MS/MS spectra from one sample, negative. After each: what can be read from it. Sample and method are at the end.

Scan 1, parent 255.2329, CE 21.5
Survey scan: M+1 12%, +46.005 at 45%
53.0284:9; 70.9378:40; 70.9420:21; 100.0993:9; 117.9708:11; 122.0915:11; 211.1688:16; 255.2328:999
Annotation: Best ion formula, uncertain: C16H31O2-. It comes off at 398 s.

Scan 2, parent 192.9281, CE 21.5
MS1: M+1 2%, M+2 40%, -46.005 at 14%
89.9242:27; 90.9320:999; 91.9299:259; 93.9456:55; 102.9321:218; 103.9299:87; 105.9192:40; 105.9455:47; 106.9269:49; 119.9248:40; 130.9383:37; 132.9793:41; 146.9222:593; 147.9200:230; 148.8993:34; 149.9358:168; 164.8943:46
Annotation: Reads as inorganic or metal-containing ion. Confidence 0.80. It comes off at 400 s.

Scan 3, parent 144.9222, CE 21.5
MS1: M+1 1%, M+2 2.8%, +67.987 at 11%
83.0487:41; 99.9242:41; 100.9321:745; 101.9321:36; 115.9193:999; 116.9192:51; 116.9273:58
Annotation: Reads as inorganic or metal-containing ion. Confidence 0.80. It comes off at 398 s.

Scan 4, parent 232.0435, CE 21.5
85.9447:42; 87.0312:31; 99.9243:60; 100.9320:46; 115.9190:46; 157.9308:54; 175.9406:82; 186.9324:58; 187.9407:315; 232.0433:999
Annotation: Reads as inorganic or metal-containing ion. Confidence 0.80. It comes off at 398 s.

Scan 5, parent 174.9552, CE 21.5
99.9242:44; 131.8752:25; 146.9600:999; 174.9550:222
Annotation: Reads as inorganic or metal-containing ion. Confidence 0.80. It comes off at 400 s.

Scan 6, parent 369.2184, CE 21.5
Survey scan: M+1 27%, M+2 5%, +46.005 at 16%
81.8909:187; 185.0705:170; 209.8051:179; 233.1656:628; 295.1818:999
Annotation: Best ion formula, uncertain: C22H29N2O3-. Confidence 0.62. It comes off at 397 s.
Annotated peaks: 233.1656 C14H21N2O-; 295.1818 C19H23N2O- loss of C3H6O2

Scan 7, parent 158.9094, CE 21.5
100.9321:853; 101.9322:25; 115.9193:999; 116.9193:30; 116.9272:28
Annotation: Reads as inorganic or metal-containing ion. Confidence 0.80. The spectrum may be mixed. It comes off at 398 s.

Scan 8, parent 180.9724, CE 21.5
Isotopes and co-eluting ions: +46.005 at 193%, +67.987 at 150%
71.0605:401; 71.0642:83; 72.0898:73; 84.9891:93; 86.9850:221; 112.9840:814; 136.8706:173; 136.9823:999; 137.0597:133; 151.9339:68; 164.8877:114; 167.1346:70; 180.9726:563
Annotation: Reads as inorganic or metal-containing ion. Confidence 0.80. It comes off at 398 s.

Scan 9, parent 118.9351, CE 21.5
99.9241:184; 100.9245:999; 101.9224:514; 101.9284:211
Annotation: Reads as inorganic or metal-containing ion. A better scan would help confirm this. Confidence 0.78. The spectrum may be mixed. It comes off at 401 s.

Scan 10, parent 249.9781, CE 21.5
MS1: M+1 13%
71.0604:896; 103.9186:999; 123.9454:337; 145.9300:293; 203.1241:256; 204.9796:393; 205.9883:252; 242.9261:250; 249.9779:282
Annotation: Reads as inorganic or metal-containing ion. Confidence 0.65. It comes off at 401 s.

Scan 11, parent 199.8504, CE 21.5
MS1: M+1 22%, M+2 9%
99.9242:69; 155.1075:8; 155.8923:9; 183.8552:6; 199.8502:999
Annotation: Reads as inorganic or metal-containing ion. Confidence 0.65. It comes off at 400 s.

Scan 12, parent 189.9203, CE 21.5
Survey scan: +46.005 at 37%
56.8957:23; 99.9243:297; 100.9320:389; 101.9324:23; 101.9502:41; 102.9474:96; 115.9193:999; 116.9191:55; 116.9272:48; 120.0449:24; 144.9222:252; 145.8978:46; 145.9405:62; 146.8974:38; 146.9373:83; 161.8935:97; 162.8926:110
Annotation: Reads as inorganic or metal-containing ion. Confidence 0.80. It comes off at 397 s.

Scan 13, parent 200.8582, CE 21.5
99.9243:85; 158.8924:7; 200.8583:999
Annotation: Reads as inorganic or metal-containing ion. Confidence 0.80. It comes off at 400 s.

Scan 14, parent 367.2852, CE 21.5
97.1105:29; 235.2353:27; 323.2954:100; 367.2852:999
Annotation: C22H39O4-; most likely C22H40O4 as [M-H]-. No structure assigned. Confidence 0.85. It comes off at 399 s.
Possible structures for C22H40O4 [M-H]- (probability): Octadecyl fumarate, CCCCCCCCCCCCCCCCCCOC(=O)C=CC(=O)O: 34%; other: 66%
Annotated peaks: 323.2954 C21H39O2- loss of CO2; 367.2852 C22H39O4- (precursor)

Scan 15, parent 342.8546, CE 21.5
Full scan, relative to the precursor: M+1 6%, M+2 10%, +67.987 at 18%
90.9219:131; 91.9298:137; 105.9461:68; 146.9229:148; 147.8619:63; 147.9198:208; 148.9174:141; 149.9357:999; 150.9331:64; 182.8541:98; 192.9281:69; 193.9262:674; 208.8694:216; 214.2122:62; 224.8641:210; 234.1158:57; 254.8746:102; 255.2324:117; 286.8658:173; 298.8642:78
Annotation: Reads as inorganic or metal-containing ion. Confidence 0.80. It comes off at 399 s.

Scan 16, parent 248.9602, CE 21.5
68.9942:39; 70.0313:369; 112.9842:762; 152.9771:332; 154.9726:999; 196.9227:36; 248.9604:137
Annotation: Reads as inorganic or metal-containing ion. Confidence 0.80. It comes off at 397 s.

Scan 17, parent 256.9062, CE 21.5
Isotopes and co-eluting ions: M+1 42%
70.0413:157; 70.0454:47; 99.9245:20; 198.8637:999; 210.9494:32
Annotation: Reads as inorganic or metal-containing ion. A better scan would help confirm this. Confidence 0.78. It comes off at 397 s.

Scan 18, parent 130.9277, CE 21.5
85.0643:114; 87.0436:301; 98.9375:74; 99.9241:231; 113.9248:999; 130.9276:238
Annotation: Reads as inorganic or metal-containing ion. Confidence 0.80. It comes off at 397 s.

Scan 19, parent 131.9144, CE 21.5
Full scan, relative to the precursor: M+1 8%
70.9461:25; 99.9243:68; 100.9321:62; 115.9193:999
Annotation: Reads as inorganic or metal-containing ion. A better scan would help confirm this. Confidence 0.78. It comes off at 397 s.

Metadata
Organism or sample type: Solanum lycopersicum
Mass spectrometer: Thermo Q Exactive Plus Orbitrap
Preparation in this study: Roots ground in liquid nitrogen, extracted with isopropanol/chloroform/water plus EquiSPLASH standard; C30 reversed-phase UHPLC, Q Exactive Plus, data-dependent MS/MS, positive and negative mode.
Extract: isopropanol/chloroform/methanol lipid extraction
Treatment: hypoxia (48 h waterlogging)
Material: roots
Strain: Moneymaker
Method: C30 reversed phase, negative mode
Data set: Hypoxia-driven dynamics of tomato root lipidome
